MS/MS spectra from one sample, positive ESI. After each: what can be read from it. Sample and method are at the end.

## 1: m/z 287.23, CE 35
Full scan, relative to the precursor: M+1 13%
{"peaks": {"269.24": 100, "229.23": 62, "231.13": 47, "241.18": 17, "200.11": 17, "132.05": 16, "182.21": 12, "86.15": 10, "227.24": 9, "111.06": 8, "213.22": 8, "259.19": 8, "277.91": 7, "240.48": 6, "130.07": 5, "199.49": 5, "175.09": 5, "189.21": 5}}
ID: Tentative composition C15H31N2O3+. This spectrum alone may not be enough to confirm it. RT = 32.7 min

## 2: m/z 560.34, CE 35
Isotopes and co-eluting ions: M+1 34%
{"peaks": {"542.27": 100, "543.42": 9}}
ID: Tentative composition C28H51NO8P+. This spectrum alone may not be enough to confirm it. RT = 32.9 min

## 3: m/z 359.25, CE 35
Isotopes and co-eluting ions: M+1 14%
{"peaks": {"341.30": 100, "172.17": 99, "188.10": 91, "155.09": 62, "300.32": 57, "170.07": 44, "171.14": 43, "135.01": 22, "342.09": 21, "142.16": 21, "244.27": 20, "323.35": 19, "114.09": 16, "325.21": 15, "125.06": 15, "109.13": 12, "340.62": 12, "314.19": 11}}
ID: Tentative composition C18H35N2O5+. This spectrum alone may not be enough to confirm it. RT = 33.0 min

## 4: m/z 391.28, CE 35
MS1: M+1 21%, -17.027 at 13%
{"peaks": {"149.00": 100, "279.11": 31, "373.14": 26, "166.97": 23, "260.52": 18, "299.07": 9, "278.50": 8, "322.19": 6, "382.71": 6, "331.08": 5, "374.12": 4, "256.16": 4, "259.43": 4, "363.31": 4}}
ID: Tentative composition C24H39O4+. This spectrum alone may not be enough to confirm it. RT = 33.2 min

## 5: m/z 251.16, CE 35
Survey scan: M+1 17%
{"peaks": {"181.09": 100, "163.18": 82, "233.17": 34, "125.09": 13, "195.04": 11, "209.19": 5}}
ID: Tentative composition C15H23O3+. This spectrum alone may not be enough to confirm it. RT = 33.2 min

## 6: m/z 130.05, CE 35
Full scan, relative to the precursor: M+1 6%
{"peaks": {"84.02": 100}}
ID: Composition C5H8NO3+; not identified further. A better scan would help confirm this. RT = 33.6 min

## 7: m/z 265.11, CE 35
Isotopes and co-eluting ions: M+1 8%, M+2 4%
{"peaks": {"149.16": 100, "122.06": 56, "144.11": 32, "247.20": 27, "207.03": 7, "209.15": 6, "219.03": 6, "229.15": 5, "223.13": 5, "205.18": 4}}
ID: Tentative composition C12H17N4OS+. This spectrum alone may not be enough to confirm it. RT = 33.7 min

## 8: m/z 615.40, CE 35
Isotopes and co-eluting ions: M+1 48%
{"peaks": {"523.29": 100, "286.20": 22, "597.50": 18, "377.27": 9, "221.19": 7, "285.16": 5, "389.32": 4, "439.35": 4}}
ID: Tentative composition C40H55O5+. This spectrum alone may not be enough to confirm it. RT = 34.1 min

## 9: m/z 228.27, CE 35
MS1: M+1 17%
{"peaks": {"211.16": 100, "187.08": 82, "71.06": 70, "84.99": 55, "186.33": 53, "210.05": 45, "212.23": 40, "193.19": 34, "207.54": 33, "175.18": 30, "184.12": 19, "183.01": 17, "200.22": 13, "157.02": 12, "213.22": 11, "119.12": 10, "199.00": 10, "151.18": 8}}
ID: Tentative composition C15H34N+. This spectrum alone may not be enough to confirm it. RT = 34.5 min

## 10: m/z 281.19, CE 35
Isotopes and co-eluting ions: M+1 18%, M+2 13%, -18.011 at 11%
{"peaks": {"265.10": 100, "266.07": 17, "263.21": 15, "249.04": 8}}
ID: Tentative composition C20H25O+. This spectrum alone may not be enough to confirm it. RT = 34.7 min

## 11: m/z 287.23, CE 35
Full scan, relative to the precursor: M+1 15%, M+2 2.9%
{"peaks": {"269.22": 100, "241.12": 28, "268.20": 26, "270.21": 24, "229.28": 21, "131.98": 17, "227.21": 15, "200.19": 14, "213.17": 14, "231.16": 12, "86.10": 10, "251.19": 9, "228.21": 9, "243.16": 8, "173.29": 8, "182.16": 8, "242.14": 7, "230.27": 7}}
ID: Tentative composition C15H31N2O3+. This spectrum alone may not be enough to confirm it. RT = 34.8 min

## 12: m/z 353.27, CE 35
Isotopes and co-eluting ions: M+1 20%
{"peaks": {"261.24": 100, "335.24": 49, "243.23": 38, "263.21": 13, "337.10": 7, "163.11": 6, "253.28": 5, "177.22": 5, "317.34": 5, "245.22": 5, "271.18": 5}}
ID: Tentatively the lipid MG 18:3 (C21H36O4, [M+H]+). This spectrum alone may not be enough to confirm it. RT = 35.4 min

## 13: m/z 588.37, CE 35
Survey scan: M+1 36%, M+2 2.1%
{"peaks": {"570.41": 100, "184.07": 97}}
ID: Tentative composition C30H55NO8P+. This spectrum alone may not be enough to confirm it. RT = 35.6 min

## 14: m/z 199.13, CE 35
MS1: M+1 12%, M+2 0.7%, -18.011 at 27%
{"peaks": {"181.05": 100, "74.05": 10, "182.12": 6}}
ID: Tentative composition C11H19O3+. This spectrum alone may not be enough to confirm it. RT = 35.9 min

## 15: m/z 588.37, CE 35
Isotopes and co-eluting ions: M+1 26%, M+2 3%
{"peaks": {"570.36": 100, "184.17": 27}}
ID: Tentatively the lipid PC 22:3 (C30H54NO8P, [M+H]+). This spectrum alone may not be enough to confirm it. RT = 36.0 min

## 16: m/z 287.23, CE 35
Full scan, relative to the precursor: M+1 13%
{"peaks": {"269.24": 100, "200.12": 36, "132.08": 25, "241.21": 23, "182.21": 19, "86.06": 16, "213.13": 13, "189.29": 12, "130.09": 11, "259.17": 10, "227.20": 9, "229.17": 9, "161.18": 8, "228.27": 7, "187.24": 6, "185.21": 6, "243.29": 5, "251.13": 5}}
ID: Tentative composition C15H31N2O3+. This spectrum alone may not be enough to confirm it. RT = 36.3 min

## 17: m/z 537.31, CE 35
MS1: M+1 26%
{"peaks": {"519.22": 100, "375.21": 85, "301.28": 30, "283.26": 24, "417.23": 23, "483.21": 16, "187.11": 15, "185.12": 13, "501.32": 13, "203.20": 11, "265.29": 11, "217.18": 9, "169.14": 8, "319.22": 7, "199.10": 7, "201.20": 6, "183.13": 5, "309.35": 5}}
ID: Tentative composition C29H45O9+. This spectrum alone may not be enough to confirm it. RT = 36.4 min

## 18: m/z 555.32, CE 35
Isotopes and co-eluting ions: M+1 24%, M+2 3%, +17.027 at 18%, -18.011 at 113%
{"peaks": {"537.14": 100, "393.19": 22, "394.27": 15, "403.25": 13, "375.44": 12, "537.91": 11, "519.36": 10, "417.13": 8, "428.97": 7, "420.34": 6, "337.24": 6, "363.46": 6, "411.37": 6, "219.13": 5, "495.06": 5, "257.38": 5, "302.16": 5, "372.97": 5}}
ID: Tentative composition C30H43N4O6+. This spectrum alone may not be enough to confirm it. RT = 36.4 min

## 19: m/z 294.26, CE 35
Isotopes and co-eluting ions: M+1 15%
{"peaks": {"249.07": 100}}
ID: Tentative composition C15H36NO4+. This spectrum alone may not be enough to confirm it. RT = 36.7 min

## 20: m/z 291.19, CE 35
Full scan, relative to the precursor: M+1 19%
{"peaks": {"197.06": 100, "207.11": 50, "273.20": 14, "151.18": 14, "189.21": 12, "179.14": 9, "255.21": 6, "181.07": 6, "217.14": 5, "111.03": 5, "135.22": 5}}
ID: Tentative composition C18H27O3+. This spectrum alone may not be enough to confirm it. RT = 36.9 min

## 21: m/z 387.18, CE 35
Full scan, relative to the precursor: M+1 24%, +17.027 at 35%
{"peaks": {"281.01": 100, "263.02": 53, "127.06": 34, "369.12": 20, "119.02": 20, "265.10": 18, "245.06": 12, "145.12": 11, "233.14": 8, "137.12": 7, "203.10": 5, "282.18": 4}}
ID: Tentative composition C22H27O6+. This spectrum alone may not be enough to confirm it. RT = 37.1 min

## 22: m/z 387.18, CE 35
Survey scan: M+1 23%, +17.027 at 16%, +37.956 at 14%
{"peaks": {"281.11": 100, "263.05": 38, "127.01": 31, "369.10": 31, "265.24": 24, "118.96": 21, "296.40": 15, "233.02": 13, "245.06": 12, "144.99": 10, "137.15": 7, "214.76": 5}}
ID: Tentative composition C22H27O6+. This spectrum alone may not be enough to confirm it. RT = 37.9 min

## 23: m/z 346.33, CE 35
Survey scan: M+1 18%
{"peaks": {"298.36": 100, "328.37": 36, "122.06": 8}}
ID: Tentative composition C20H44NO3+. This spectrum alone may not be enough to confirm it. RT = 38.7 min

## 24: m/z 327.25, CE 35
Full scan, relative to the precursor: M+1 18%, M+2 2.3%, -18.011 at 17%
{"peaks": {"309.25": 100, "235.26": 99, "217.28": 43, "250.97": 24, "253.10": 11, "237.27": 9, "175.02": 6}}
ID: Tentative composition C19H35O4+. This spectrum alone may not be enough to confirm it. RT = 39.5 min

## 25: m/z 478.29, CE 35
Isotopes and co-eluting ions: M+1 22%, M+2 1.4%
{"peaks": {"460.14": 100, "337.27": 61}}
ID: Tentative composition C23H45NO7P+. This spectrum alone may not be enough to confirm it. RT = 40.0 min

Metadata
Listed for the study as a whole: Physcomitrium patens, blank sample
Mass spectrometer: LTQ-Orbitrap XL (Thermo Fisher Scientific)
This injection: strain: Gransden; organism: Physcomitrium patens; treatment: control
Title: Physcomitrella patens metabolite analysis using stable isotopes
